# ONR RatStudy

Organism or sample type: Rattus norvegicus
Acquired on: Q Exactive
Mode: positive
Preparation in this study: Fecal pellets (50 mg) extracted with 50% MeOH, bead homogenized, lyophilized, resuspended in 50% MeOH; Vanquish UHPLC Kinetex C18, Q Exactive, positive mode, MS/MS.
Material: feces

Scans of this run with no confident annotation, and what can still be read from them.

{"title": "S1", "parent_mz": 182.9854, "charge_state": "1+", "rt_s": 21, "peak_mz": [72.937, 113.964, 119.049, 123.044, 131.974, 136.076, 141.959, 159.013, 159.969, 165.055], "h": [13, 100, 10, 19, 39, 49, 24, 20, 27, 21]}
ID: Likely iron adduct ion: FeC5H7N2O2+. Estimated probability 0.77.

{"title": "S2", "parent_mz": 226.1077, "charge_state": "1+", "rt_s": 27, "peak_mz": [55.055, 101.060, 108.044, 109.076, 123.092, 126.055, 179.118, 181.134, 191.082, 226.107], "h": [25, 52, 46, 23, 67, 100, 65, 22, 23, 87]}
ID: Ion C11H16NO4+, likely [M+H]+ of C11H15NO4; structure open. Estimated probability 0.77.
Peak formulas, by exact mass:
m/z 55.055 C4H7+
m/z 101.060 C5H9O2+
m/z 108.044 C6H6NO+
m/z 126.055 C6H8NO2+
m/z 226.107 precursor
Structure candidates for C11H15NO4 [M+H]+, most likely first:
5-(3-hydroxy-2-methyl-4-oxo-1-pyridinyl)pentanoic acid, Cc1c(O)c(=O)ccn1CCCCC(=O)O, p=0.24
other, p=0.76

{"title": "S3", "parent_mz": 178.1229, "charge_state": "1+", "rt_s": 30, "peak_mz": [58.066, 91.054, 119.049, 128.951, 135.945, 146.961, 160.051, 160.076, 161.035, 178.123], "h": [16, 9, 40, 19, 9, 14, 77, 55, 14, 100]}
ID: Tentative composition C11H16NO+.
